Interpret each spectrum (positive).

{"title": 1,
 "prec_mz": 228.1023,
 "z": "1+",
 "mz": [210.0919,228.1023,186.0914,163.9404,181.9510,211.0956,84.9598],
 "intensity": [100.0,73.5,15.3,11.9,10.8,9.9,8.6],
 "annotation": ["C14H12NO+ loss of H2O","precursor","C12H12NO+ loss of C2H2O","","","",""]}
-> Likely formula C14H13NO2 ([M+H]+, ion C14H14NO2+). Retention time: 87 s.

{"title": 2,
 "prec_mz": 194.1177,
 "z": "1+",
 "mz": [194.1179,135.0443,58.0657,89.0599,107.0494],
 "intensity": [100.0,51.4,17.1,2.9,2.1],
 "annotation": ["precursor","C8H7O2+ loss of C3H9N","C3H8N+","","C7H7O+ loss of C4H9NO"]}
-> Likely formula C11H16NO2 ([M]+, ion C11H16NO2+). Retention time: 90 s.
Ranked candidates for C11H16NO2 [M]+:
  (4-carboxyphenyl)methyl-trimethylazanium, C[N+](C)(C)Cc1ccc(C(=O)O)cc1: 0.57
  (3-carboxyphenyl)methyl-trimethylazanium, C[N+](C)(C)Cc1cccc(C(=O)O)c1: 0.06
  not listed: 0.37

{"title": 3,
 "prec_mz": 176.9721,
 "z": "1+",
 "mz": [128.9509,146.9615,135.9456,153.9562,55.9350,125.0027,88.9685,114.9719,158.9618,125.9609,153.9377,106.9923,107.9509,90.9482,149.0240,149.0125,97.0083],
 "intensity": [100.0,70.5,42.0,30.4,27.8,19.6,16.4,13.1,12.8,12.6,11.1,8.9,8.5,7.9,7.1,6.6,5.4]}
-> Reads as inorganic or metal-containing ion. Retention time: 75 s.

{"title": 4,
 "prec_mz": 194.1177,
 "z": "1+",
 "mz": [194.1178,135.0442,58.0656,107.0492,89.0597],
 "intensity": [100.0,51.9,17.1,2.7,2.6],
 "annotation": ["precursor","C8H7O2+ loss of C3H9N","C3H8N+","C7H7O+ loss of C4H9NO",""]}
-> Likely formula C11H16NO2 ([M]+, ion C11H16NO2+). Retention time: 80 s.
Ranked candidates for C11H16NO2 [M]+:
  (4-carboxyphenyl)methyl-trimethylazanium, C[N+](C)(C)Cc1ccc(C(=O)O)cc1: 0.57
  (3-carboxyphenyl)methyl-trimethylazanium, C[N+](C)(C)Cc1cccc(C(=O)O)c1: 0.06
  not listed: 0.37

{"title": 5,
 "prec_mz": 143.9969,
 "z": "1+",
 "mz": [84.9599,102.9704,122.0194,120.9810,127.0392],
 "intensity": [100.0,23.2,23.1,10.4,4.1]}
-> Reads as inorganic or metal-containing ion. Retention time: 76 s.

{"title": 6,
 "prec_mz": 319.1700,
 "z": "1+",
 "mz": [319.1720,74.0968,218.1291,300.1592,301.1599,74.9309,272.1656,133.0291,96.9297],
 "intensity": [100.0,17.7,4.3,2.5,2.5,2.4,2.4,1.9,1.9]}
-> Mass differences fit H2O to 301.1599. Small ions: 74.0968 C4H12N+. Retention time: 85 s.

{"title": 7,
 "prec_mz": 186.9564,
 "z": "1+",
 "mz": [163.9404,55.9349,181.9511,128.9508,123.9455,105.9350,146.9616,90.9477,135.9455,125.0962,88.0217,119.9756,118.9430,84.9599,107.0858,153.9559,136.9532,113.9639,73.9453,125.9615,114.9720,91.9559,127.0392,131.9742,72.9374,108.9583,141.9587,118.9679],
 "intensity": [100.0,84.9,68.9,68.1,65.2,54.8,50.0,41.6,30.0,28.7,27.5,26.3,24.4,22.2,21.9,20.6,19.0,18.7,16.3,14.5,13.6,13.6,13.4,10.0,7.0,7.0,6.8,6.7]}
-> Reads as inorganic or metal-containing ion. Retention time: 80 s.

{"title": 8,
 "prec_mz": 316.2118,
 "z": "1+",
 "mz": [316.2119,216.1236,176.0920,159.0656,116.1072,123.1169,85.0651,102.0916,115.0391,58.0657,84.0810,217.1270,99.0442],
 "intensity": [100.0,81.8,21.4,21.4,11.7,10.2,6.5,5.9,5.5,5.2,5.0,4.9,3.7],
 "annotation": ["precursor","C10H18NO4+","C7H14NO4+","C7H11O4+","C6H14NO+","C9H15+","C5H9O+","C5H12NO+","C5H7O3+","C3H8N+","C5H10N+","","C5H7O2+"]}
-> [M+H]+ of C16H29NO5; best candidate, uncertain: COC(=O)CCC(=O)OCCN1C(C)(C)CC(O)CC1(C)C. Retention time: 85 s.
Ranked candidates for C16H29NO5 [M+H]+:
  COC(=O)CCC(=O)OCCN1C(C)(C)CC(O)CC1(C)C: 0.65
  C=C(CC(=O)OC)OOCCN1C(C)(C)CC(O)CC1(C)C: 0.06
  COC(=O)CCC(=O)OCCN1C(C)(C)CCC(O)C1(C)C: 0.03
  not listed: 0.26

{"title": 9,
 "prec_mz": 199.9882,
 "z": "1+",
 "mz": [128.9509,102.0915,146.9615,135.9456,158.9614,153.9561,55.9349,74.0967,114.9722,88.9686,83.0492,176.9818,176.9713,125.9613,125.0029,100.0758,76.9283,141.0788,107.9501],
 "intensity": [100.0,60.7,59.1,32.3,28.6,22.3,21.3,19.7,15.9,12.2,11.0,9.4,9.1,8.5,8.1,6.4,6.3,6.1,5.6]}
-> Reads as inorganic or metal-containing ion. Retention time: 89 s.

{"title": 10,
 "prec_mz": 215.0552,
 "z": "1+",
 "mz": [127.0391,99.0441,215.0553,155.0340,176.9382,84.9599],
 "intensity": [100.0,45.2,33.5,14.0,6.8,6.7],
 "annotation": ["C6H7O3+ loss of C3H4O3","C5H7O2+","precursor","C7H7O4+ loss of C2H4O2","",""]}
-> Likely formula C9H10O6 ([M+H]+, ion C9H11O6+). Retention time: 76 s.

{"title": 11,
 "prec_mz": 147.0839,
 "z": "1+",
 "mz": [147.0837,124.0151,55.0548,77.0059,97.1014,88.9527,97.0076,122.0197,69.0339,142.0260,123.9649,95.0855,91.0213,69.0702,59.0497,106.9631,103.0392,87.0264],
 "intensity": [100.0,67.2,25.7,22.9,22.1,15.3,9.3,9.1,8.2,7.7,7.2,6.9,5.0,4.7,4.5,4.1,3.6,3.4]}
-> Likely formula C7H14OS ([M+H]+, ion C7H15OS+). Retention time: 92 s.

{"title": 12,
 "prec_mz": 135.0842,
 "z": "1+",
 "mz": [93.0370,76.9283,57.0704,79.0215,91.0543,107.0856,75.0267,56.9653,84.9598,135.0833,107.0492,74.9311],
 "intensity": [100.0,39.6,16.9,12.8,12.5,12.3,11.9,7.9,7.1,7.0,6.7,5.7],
 "annotation": ["C3H9OS+ loss of C3H6","","C4H9+ loss of C2H6OS","C2H7OS+ loss of C4H8","","","C3H7S+ loss of C3H8O","","","precursor","",""]}
-> Likely formula C6H14OS ([M+H]+, ion C6H15OS+). Retention time: 91 s.

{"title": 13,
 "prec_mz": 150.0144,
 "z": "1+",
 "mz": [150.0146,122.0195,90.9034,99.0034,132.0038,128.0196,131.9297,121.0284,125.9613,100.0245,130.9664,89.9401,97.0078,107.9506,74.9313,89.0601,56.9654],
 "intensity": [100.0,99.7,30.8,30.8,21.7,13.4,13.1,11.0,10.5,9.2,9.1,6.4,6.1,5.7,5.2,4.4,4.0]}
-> Mass differences fit H2O to 132.0038, CO to 122.0195. Retention time: 83 s.

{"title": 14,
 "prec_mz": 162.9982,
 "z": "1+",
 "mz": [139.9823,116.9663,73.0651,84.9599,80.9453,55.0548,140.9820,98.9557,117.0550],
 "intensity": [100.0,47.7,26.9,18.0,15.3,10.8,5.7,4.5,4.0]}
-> Reads as inorganic or metal-containing ion. Retention time: 88 s.

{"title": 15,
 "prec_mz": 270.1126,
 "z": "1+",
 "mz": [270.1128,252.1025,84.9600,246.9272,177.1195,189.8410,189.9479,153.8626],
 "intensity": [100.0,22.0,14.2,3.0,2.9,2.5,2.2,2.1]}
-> Ion formula probably C16H16NO3+. Retention time: 88 s.

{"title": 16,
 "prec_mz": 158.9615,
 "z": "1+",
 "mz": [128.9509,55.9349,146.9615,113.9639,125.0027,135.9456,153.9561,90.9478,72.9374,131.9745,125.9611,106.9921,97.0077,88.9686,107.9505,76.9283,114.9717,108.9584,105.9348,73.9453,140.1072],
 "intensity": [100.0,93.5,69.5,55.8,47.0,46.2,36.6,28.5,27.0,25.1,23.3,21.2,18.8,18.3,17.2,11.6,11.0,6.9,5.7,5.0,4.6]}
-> Reads as inorganic or metal-containing ion. Retention time: 80 s.

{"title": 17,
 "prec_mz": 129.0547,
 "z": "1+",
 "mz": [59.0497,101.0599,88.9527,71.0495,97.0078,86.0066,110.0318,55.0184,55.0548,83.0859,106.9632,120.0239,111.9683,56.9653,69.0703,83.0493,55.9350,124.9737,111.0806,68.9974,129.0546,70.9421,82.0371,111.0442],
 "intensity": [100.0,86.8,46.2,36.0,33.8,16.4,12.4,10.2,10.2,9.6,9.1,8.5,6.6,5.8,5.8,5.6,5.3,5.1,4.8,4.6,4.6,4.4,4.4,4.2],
 "annotation": ["C3H7O+ loss of C3H2O2","C5H9O2+ loss of CO","","C4H7O+ loss of C2H2O2","","","","C3H3O+ loss of C3H6O2","C4H7+ loss of C2H2O3","","","","","","","C5H7O+ loss of CH2O2","","","","C3HO2+ loss of C3H8O","precursor","","","C6H7O2+ loss of H2O"]}
-> Likely formula C6H8O3 ([M+H]+, ion C6H9O3+). Retention time: 79 s.
Ranked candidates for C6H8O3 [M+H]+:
  4-methoxy-2-methyl-2H-furan-5-one, COC1=CC(C)OC1=O: 0.08
  COC1=C(C)OCC1=O (in silico): 0.06
  not listed: 0.86

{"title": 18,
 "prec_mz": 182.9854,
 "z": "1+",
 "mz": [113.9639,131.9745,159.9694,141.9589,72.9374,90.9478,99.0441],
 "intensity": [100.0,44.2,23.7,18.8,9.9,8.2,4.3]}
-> Reads as inorganic or metal-containing ion. Retention time: 85 s.

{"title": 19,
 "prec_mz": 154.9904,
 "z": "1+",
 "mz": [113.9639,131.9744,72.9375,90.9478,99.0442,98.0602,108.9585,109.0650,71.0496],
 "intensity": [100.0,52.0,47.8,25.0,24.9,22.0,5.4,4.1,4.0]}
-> Reads as inorganic or metal-containing ion. Retention time: 77 s.

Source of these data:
Source given for the study: environmental samples
Mass spectrometer: Q Exactive
Preparation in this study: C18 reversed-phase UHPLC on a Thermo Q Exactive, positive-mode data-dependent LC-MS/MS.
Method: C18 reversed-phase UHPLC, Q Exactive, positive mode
Study: EMP 500 Metabolomics
Keywords: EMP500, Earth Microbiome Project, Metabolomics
